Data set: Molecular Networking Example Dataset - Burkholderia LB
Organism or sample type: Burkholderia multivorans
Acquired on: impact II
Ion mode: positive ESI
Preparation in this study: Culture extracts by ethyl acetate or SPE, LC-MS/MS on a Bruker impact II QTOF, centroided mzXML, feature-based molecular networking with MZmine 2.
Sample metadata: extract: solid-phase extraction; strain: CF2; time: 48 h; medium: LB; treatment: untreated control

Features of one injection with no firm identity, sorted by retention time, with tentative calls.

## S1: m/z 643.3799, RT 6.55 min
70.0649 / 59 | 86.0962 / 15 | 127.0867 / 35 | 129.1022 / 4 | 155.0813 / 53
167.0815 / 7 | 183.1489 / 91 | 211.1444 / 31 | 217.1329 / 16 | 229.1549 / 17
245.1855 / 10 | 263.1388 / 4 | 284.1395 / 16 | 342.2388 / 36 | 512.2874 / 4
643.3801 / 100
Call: [M+H]+ of C33H50N6O7; a weak lead is CCC(C)C(NC(=O)C1CCCN1C(=O)C(Cc1ccccc1)NC(=O)C1CCCN1C(=O)CN)C(=O)NC(CC(C)C)C(=O)O or something close to it. Confidence 0.51.
Annotated peaks: 70.0649: C4H8N+; 86.0962: C5H12N+; 127.0867: C6H11N2O+; 129.1022: C6H13N2O+; 155.0813: C7H11N2O2+; 167.0815: C8H11N2O2+; 211.1444: C11H19N2O2+; 217.1329: C13H17N2O+; 229.1549: C11H21N2O3+; 245.1855: C12H25N2O3+; 263.1388: C14H19N2O3+; 284.1395: C16H18N3O2+; 643.3801: precursor
Candidates for C33H50N6O7 [M+H]+, with the chance of each: 20% CCC(C)C(NC(=O)C(NC(=O)C1CCCN1C(=O)C(Cc1ccccc1)NC(=O)C1CCCN1C(=O)CN)C(C)CC)C(=O)O; 8% CCC(C)C(NC(=O)C1CCCN1C(=O)C(Cc1ccccc1)NC(=O)C1CCCN1C(=O)CN)C(=O)NC(CC(C)C)C(=O)O; 72% not listed

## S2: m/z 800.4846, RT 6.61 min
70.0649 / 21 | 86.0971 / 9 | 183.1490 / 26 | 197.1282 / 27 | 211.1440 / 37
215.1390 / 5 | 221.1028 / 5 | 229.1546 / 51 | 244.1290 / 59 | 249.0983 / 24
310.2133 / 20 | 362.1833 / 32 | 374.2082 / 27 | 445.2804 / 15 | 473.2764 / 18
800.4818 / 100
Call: Fragments with one fitting formula: 86.0971 C5H12N+, 70.0649 C4H8N+.

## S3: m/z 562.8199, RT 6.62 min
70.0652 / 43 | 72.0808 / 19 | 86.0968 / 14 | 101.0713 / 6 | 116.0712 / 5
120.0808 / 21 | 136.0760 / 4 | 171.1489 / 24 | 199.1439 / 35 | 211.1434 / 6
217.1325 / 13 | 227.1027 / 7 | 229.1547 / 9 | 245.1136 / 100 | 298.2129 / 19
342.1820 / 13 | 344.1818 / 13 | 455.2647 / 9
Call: Fragments with one fitting formula: 120.0808 C8H10N+, 116.0712 C5H10NO2+, 101.0713 C4H9N2O+, 86.0968 C5H12N+, 72.0808 C4H10N+, 70.0652 C4H8N+.

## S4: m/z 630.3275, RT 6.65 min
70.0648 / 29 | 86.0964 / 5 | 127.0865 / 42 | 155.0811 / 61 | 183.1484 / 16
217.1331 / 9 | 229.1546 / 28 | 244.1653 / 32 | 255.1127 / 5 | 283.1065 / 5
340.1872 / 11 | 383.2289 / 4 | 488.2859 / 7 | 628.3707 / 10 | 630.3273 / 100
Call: Fragments with one fitting formula: 86.0964 C5H12N+, 70.0648 C4H8N+.

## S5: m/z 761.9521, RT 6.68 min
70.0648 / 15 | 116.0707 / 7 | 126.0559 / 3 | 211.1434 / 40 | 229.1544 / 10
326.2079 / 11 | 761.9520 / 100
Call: Fragments with one fitting formula: 116.0707 C5H10NO2+, 70.0648 C4H8N+.

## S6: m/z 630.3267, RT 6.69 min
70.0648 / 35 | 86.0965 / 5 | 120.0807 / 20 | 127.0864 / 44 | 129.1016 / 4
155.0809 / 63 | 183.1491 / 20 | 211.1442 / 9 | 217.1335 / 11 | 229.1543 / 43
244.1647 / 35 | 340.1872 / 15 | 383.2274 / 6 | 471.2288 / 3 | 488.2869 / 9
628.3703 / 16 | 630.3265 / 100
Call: Fragments with one fitting formula: 86.0965 C5H12N+, 70.0648 C4H8N+.

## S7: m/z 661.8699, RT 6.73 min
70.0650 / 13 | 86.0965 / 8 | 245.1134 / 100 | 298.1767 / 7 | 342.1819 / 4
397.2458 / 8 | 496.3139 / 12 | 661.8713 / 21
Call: Fragments with one fitting formula: 86.0965 C5H12N+, 70.0650 C4H8N+.

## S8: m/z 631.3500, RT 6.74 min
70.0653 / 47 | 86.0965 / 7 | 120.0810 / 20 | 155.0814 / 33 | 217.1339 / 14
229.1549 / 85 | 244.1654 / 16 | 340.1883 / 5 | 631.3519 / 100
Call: Fragments with one fitting formula: 120.0810 C8H10N+, 86.0965 C5H12N+, 70.0653 C4H8N+.
